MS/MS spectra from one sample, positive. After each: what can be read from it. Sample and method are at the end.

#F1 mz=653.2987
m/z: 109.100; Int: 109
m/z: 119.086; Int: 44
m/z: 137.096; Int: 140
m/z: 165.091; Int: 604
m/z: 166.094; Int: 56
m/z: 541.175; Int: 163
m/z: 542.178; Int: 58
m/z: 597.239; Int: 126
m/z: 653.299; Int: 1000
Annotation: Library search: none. No formula scored well. Mass differences fit C4H8 to 597.239. Low-mass fragments fit 109.100 C8H13+. Retention time: 13.4 min.

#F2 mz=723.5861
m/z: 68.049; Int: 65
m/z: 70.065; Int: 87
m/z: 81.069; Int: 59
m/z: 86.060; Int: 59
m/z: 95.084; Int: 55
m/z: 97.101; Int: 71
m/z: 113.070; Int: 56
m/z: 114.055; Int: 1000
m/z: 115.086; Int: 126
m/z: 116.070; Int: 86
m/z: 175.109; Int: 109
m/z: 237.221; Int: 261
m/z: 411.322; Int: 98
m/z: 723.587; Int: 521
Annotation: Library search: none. Tentative formulas, best first: C42H79N2O7+, score 0.24. Low-mass fragments fit 116.070 C5H10NO2+, 115.086 C5H11N2O+, 114.055 C5H8NO2+, 113.070 C5H9N2O+, 97.101 C7H13+, 86.060 C4H8NO+, 81.069 C6H9+, 70.065 C4H8N+. Retention time: 21.1 min.

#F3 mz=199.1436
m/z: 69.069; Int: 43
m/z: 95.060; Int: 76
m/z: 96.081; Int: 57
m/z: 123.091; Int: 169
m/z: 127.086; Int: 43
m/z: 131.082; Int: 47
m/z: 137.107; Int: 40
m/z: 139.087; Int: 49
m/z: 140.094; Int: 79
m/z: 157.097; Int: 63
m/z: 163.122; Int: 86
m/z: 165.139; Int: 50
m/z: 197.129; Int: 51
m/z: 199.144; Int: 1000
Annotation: Ion formula probably C10H19N2O2+. Confidence 0.76. Retention time: 22.6 min.
Fragment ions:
  m/z 199.144 precursor
  m/z 163.122 C10H15N2+ loss of 2 H2O
  m/z 157.097 C7H13N2O2+ loss of C3H6
  m/z 139.087 C7H11N2O+ loss of C3H8O
  m/z 137.107 C8H13N2+ loss of C2H6O2
  m/z 131.082 C5H11N2O2+ loss of C5H8
  m/z 127.086 C6H11N2O+ loss of C4H8O
  m/z 123.091 C7H11N2+ loss of C3H8O2
  m/z 96.081 C6H10N+
  m/z 95.060 C5H7N2+
  m/z 69.069 C5H9+

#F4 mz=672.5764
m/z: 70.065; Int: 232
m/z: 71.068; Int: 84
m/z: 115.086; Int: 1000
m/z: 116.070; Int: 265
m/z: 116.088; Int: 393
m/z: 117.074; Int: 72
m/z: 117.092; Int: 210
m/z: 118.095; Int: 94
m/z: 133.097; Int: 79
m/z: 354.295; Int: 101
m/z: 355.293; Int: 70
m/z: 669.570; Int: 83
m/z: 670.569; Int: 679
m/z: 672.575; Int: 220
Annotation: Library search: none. No formula scored well. Low-mass fragments fit 116.070 C5H10NO2+, 115.086 C5H11N2O+, 70.065 C4H8N+. Often a marker: 70.065 (proline immonium); isomers are possible. Retention time: 20.9 min.

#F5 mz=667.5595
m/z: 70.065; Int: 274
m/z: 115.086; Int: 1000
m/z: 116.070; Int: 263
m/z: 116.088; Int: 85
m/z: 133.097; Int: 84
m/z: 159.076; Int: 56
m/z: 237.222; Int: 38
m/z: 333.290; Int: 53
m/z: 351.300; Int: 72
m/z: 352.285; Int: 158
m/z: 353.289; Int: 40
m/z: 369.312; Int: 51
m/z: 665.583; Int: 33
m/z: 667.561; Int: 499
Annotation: Likely formula C39H74N2O6 ([M+H]+, ion C39H75N2O6+). Likely class: Carboxylic acids and derivatives. Confidence 0.87. Retention time: 21.0 min.
Fragment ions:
  m/z 667.561 precursor
  m/z 369.312 C21H41N2O3+
  m/z 352.285 C21H38NO3+
  m/z 351.300 C21H39N2O2+
  m/z 333.290 C21H37N2O+
  m/z 159.076 C6H11N2O3+
  m/z 133.097 C5H13N2O2+
  m/z 116.070 C5H10NO2+
  m/z 115.086 C5H11N2O+
  m/z 70.065 C4H8N+
Chance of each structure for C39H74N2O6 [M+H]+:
  CCCCCCC=CCCCCCCCC(O)CC(=O)OC(CCCCCCCCCCCCC)CC(=O)NC(CCCN)C(=O)O (in silico) (11%)
  something else (89%)

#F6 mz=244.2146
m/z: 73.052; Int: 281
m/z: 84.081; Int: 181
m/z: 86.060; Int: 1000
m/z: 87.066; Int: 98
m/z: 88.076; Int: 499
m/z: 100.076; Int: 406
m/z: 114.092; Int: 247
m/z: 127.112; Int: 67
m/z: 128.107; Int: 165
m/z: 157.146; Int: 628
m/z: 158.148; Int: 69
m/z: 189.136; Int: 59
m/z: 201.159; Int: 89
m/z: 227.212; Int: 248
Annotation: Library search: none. No formula scored well. Retention time: 16.9 min.

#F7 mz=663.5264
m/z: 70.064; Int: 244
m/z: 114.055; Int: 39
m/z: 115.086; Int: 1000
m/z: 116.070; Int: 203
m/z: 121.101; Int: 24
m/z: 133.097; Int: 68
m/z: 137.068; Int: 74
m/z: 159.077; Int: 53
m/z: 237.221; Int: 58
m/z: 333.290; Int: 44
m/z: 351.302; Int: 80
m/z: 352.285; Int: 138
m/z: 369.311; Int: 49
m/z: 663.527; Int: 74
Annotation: Likely formula C37H72N2O6 ([M+Na]+, ion C37H72N2NaO6+). This ion alone may not settle the call. Confidence 0.79. Retention time: 20.6 min.
Fragment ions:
  m/z 663.527 precursor
  m/z 352.285 C21H38NO3+
  m/z 333.290 C21H37N2O+
  m/z 237.221 C16H29O+
  m/z 137.068 C5H10N2NaO+
  m/z 133.097 C5H13N2O2+
  m/z 116.070 C5H10NO2+
  m/z 115.086 C5H11N2O+
  m/z 70.064 C4H8N+

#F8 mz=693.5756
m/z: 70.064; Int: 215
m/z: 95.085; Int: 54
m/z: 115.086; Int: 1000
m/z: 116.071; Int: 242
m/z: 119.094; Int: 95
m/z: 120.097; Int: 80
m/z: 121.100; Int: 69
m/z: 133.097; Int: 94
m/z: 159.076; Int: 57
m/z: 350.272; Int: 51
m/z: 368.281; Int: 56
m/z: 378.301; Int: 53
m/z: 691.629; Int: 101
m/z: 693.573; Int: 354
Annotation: Likely formula C41H76N2O6 ([M+H]+, ion C41H77N2O6+). This scan alone may not settle the call. Confidence 0.88. Retention time: 21.1 min.
Fragment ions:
  m/z 693.573 precursor
  m/z 378.301 C23H40NO3+
  m/z 368.281 C21H38NO4+
  m/z 159.076 C6H11N2O3+
  m/z 133.097 C5H13N2O2+
  m/z 116.071 C5H10NO2+
  m/z 115.086 C5H11N2O+
  m/z 95.085 C7H11+
  m/z 70.064 C4H8N+

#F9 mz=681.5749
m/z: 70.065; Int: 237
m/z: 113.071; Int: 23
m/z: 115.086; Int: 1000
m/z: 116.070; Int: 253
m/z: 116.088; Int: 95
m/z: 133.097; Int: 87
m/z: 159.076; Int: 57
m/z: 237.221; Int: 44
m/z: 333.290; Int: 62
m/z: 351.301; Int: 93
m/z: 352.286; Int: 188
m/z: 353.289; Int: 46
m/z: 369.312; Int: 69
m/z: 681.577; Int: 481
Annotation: [M+H]+ of C40H76N2O6; a weak lead is CCCCCCCCCCCCCC(CC(=O)NC(CCCN)C(=O)O)OC(=O)CC(O)CCCCCCCC1CC1CCCCCC or something close to it. Likely class: Carboxylic acids and derivatives. Confidence 0.53. Retention time: 21.3 min.
Fragment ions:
  m/z 681.577 precursor
  m/z 369.312 C21H41N2O3+
  m/z 352.286 C21H38NO3+
  m/z 351.301 C21H39N2O2+
  m/z 333.290 C21H37N2O+
  m/z 237.221 C16H29O+
  m/z 159.076 C6H11N2O3+
  m/z 133.097 C5H13N2O2+
  m/z 116.070 C5H10NO2+
  m/z 115.086 C5H11N2O+
  m/z 70.065 C4H8N+
Chance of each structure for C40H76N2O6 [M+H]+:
  CCCCCCCCCCCCCC(CC(=O)NC(CCCN)C(=O)O)OC(=O)C(O)CCCCCCCCC1CC1CCCCCC (30%)
  CCCCCCCCCCCCCC(CC(=O)NC(CCCN)C(=O)O)OC(=O)CC(O)CCCCCCCC1CC1CCCCCC (30%)
  something else (40%)

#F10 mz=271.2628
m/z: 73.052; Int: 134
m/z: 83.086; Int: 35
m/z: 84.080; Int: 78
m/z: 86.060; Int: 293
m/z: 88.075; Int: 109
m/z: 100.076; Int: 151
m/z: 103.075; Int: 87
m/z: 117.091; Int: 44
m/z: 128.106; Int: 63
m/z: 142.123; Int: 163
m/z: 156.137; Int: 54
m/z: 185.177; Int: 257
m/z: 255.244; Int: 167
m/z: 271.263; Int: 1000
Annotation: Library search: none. No formula scored well. Low-mass fragments fit 83.086 C6H11+. Retention time: 18.1 min.

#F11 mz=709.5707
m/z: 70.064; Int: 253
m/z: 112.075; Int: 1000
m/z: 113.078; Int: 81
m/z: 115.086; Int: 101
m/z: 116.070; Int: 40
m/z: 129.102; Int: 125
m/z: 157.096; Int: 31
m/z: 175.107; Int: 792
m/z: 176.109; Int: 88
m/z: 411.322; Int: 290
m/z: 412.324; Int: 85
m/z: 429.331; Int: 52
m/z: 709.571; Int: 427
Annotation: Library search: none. No formula scored well. Low-mass fragments fit 129.102 C6H13N2O+, 115.086 C5H11N2O+, 70.064 C4H8N+. Often a marker: 70.064 (proline immonium); isomers are possible. Retention time: 19.6 min.

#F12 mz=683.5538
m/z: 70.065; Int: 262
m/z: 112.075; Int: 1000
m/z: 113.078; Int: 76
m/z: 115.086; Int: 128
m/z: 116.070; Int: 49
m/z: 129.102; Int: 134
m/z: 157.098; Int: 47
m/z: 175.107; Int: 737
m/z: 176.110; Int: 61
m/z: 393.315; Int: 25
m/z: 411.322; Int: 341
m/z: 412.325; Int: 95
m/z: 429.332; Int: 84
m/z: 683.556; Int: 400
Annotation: Likely formula C39H74N2O7 ([M+H]+, ion C39H75N2O7+). Likely class: Carboxylic acids and derivatives. Confidence 0.80. Retention time: 19.5 min.
Fragment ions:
  m/z 683.556 precursor
  m/z 429.332 C23H45N2O5+
  m/z 411.322 C23H43N2O4+
  m/z 175.107 C7H15N2O3+
  m/z 157.098 C7H13N2O2+
  m/z 129.102 C6H13N2O+
  m/z 116.070 C5H10NO2+
  m/z 115.086 C5H11N2O+
  m/z 112.075 C6H10NO+
  m/z 70.065 C4H8N+

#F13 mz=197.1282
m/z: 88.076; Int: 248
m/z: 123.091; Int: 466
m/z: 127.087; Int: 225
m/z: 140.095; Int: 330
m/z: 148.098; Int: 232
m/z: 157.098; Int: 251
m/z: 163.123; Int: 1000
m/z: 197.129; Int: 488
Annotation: The ion is C10H17N2O2+. Confidence 0.99. Retention time: 11.0 min.
Fragment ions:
  m/z 197.129 precursor
  m/z 157.098 C7H13N2O2+ loss of C3H4
  m/z 127.087 C6H11N2O+ loss of C4H6O
  m/z 123.091 C7H11N2+ loss of C3H6O2
  m/z 88.076 C4H10NO+

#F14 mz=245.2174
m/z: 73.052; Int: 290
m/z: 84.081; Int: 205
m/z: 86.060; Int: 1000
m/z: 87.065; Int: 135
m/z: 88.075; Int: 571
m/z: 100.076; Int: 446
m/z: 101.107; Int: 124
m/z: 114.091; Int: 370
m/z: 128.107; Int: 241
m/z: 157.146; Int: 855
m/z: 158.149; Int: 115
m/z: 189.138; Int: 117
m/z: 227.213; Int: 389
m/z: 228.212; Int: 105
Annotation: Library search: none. No formula scored well. Retention time: 15.8 min.

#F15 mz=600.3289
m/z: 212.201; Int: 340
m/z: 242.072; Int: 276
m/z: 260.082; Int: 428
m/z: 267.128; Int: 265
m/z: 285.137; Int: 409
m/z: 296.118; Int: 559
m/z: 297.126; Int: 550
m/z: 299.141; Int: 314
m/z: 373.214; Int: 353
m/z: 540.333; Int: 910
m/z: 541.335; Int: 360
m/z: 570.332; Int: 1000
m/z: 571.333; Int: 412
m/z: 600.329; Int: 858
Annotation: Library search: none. No formula scored well. Retention time: 17.0 min.

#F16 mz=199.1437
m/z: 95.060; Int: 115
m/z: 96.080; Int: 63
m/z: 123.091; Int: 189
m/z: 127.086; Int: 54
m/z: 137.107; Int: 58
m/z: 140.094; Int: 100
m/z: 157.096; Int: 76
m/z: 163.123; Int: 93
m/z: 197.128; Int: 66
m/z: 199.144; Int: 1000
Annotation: Likely formula C10H18N2O2 ([M+H]+, ion C10H19N2O2+). Confidence 0.84. Retention time: 23.4 min.
Fragment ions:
  m/z 199.144 precursor
  m/z 163.123 C10H15N2+ loss of 2 H2O
  m/z 157.096 C7H13N2O2+ loss of C3H6
  m/z 137.107 C8H13N2+ loss of C2H6O2
  m/z 127.086 C6H11N2O+ loss of C4H8O
  m/z 123.091 C7H11N2+ loss of C3H8O2
  m/z 96.080 C6H10N+
  m/z 95.060 C5H7N2+
Chance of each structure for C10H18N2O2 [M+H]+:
  Cc1c(C(C)C)n(O)c(C(C)C)[n+]1[O-] (7%)
  CC1CC(=NO)C(C(C)C)CC1=NO (4%)
  something else (89%)

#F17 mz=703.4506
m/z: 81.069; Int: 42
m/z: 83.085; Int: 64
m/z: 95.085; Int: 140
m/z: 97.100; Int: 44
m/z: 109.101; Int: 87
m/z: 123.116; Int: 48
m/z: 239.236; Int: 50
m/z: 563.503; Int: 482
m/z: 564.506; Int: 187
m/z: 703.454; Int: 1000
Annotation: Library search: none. Tentative formulas, best first: C35H69NaO10P+, score 0.16. Low-mass fragments fit 123.116 C9H15+, 109.101 C8H13+, 95.085 C7H11+, 83.085 C6H11+. Retention time: 19.9 min.

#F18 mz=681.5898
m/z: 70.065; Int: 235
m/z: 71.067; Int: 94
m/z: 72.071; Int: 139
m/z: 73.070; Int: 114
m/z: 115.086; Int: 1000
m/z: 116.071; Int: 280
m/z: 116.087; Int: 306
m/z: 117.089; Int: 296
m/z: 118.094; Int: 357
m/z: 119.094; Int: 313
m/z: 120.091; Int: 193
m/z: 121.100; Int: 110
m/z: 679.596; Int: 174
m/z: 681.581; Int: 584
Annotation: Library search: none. No formula scored well. Low-mass fragments fit 116.071 C5H10NO2+, 115.086 C5H11N2O+, 70.065 C4H8N+. Often a marker: 70.065 (proline immonium); isomers are possible. Retention time: 20.8 min.

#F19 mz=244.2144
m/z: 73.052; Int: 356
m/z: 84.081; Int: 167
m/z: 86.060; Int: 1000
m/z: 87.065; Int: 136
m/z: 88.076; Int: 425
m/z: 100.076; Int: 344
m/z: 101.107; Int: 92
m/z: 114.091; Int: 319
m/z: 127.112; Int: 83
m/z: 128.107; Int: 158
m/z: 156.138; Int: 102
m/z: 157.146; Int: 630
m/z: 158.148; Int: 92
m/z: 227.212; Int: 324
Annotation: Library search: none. No formula scored well. Low-mass fragments fit 101.107 C5H13N2+. Retention time: 11.9 min.

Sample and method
Organism: Burkholderia cenocepacia
Instrument: impact II
This injection: method: positive mode, impact II; genotype: wild type; medium: M9 minimal medium; strain: K56-2; extract: ethyl acetate
Data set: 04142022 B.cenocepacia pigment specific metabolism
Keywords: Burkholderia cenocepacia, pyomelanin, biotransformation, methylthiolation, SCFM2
